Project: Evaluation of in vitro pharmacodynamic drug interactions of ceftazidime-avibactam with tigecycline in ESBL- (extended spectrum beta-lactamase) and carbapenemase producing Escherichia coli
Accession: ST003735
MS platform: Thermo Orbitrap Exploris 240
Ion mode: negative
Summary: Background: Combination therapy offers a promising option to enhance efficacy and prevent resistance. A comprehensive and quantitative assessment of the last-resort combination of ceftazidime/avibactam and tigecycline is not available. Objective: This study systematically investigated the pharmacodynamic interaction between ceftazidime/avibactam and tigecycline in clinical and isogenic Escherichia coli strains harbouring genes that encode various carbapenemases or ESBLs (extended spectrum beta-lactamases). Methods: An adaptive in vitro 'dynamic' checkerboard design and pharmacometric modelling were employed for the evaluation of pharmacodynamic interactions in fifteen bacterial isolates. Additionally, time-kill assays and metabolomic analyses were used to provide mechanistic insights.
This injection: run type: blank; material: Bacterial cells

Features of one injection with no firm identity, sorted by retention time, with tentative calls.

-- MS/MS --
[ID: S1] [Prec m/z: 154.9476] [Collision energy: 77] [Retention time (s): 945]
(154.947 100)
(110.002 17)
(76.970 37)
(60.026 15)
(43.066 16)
Best ion formula, uncertain: C2H3O4S2-. The spectrum may be mixed.

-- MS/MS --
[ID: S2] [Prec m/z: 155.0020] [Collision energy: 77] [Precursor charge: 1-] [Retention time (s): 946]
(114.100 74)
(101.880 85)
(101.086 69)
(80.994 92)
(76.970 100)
Best ion formula, uncertain: C3H7O5S-.

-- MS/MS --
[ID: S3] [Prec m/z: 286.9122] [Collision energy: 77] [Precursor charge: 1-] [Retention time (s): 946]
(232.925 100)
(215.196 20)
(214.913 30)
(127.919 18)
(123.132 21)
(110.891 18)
Likely inorganic or metal-containing ion.

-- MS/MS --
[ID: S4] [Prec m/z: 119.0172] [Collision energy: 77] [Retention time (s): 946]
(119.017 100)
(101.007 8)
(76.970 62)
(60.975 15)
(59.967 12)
Best ion formula, uncertain: C4H7O2S-. Class: Sulfonyls.
Fragment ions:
m/z 60.975 CHOS- (loss of C3H6O)
m/z 76.970 CHO2S- (loss of C3H6)
m/z 101.007 C4H5OS- (loss of H2O)
m/z 119.017 C4H7O2S- precursor

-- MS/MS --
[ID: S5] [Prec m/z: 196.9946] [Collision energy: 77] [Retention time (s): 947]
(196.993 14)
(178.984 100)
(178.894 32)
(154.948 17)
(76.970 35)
Likely inorganic or metal-containing ion.

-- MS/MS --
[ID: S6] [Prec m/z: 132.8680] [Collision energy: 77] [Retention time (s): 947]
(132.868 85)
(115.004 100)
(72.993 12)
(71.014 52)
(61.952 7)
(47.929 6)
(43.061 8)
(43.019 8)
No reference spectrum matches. No formula scored well. The spectrum may be mixed.

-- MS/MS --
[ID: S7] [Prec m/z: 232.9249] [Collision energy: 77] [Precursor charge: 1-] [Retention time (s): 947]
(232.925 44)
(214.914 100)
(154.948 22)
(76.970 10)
Likely inorganic or metal-containing ion.

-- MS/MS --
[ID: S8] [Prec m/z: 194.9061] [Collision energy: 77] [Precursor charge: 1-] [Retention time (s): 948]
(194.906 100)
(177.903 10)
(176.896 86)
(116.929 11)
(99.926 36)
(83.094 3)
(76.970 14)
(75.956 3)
Likely inorganic or metal-containing ion.

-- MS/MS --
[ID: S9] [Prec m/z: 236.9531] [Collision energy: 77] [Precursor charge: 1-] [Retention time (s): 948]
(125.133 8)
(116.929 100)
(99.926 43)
Likely inorganic or metal-containing ion. This scan alone may not settle the call.

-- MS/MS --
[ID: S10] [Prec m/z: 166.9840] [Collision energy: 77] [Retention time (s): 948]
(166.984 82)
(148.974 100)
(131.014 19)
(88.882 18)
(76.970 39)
Best ion formula, uncertain: C4H7O3S2-.
Chance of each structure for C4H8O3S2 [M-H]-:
2,3-bis(sulfanyl)oxolane-2,4-diol, OC1COC(O)(S)C1S, p=0.07
CSS(=O)(=O)C=CCO (in silico), p=0.07
none of these, p=0.86
Fragment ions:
m/z 76.970 CHO2S- (loss of C3H6OS)
m/z 148.974 C4H5O2S2- (loss of H2O)
m/z 166.984 C4H7O3S2- precursor

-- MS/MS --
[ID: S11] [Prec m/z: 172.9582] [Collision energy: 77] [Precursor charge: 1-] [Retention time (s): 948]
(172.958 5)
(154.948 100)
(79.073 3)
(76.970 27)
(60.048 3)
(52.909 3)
Best ion formula, uncertain: C2H5O5S2-. This ion alone may not settle the call.
Fragment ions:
m/z 76.970 CHO2S- (loss of CH4O3S)
m/z 154.948 C2H3O4S2- (loss of H2O)
m/z 172.958 C2H5O5S2- precursor

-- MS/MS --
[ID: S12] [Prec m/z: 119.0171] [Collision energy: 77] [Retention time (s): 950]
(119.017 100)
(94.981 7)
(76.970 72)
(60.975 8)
Likely inorganic or metal-containing ion.

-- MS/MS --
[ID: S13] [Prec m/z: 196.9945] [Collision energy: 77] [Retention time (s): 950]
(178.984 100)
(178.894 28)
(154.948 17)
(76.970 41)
Likely inorganic or metal-containing ion.

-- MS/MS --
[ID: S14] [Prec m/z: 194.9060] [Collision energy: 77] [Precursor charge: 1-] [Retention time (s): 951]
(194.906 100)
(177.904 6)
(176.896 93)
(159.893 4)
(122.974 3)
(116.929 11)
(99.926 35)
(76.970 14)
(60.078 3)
Likely inorganic or metal-containing ion.

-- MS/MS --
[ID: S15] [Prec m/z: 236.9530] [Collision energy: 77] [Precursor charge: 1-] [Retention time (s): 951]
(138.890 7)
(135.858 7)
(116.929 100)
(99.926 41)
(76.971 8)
Likely inorganic or metal-containing ion. This scan alone may not settle the call.

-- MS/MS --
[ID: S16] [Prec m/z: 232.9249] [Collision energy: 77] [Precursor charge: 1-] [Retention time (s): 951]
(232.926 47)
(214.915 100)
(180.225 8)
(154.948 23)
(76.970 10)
Likely inorganic or metal-containing ion.

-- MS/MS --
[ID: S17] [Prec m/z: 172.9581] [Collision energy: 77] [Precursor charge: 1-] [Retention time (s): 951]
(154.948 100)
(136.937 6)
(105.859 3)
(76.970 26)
Best ion formula, uncertain: C2H5O5S2-. This ion alone may not settle the call.
Fragment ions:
m/z 76.970 CHO2S- (loss of CH4O3S)
m/z 136.937 C2HO3S2- (loss of 2 H2O)
m/z 154.948 C2H3O4S2- (loss of H2O)

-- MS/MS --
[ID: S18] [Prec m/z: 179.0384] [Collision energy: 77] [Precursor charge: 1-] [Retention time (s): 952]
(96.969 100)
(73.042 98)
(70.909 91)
Likely inorganic or metal-containing ion. This scan alone may not settle the call.

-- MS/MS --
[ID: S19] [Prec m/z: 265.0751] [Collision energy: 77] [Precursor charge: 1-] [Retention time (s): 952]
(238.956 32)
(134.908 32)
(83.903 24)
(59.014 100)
C10H17O6S-; most likely C10H18O6S as [M-H]-. No structure assigned. This scan alone may not settle the call.
Fragment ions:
m/z 59.014 C2H3O2-

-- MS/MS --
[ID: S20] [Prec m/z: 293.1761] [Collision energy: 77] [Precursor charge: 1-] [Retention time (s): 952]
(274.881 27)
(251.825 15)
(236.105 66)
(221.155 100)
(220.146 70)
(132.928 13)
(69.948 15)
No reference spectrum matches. Ranked ion formulas (unconfirmed): C17H25O4- (62% of fragment height).

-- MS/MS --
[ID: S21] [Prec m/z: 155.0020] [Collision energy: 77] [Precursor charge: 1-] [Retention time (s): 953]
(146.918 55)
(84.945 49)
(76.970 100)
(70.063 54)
Best ion formula, uncertain: C3H7O5S-.

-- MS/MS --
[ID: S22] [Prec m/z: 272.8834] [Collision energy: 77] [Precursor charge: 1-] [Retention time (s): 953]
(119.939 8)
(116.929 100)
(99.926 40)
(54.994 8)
Likely inorganic or metal-containing ion.

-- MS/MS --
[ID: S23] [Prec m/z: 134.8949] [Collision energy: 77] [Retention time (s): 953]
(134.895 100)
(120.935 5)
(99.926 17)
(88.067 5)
Likely inorganic or metal-containing ion. This scan alone may not settle the call.

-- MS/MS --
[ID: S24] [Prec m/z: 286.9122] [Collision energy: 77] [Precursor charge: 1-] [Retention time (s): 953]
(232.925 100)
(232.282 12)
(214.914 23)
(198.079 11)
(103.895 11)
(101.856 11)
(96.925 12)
Likely inorganic or metal-containing ion. This scan alone may not settle the call.

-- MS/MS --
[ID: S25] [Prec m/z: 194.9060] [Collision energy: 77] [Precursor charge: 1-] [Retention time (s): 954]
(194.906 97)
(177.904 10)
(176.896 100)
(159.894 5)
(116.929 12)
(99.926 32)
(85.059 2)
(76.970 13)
Likely inorganic or metal-containing ion.

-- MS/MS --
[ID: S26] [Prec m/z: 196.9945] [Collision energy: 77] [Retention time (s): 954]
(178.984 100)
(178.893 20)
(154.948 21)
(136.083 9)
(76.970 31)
Likely inorganic or metal-containing ion.

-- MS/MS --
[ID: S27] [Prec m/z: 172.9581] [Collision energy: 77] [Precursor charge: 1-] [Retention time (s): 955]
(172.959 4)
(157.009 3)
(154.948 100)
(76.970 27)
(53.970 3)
Best ion formula, uncertain: C2H5O5S2-. This ion alone may not settle the call.
Fragment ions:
m/z 76.970 CHO2S- (loss of CH4O3S)
m/z 154.948 C2H3O4S2- (loss of H2O)
m/z 172.959 C2H5O5S2- precursor

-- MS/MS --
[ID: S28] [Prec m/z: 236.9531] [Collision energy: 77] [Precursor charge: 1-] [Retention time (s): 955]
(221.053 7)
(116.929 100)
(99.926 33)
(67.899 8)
Likely inorganic or metal-containing ion.

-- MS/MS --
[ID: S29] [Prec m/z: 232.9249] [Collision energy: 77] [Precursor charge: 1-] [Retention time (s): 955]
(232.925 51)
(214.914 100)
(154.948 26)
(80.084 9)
Likely inorganic or metal-containing ion. This scan alone may not settle the call.
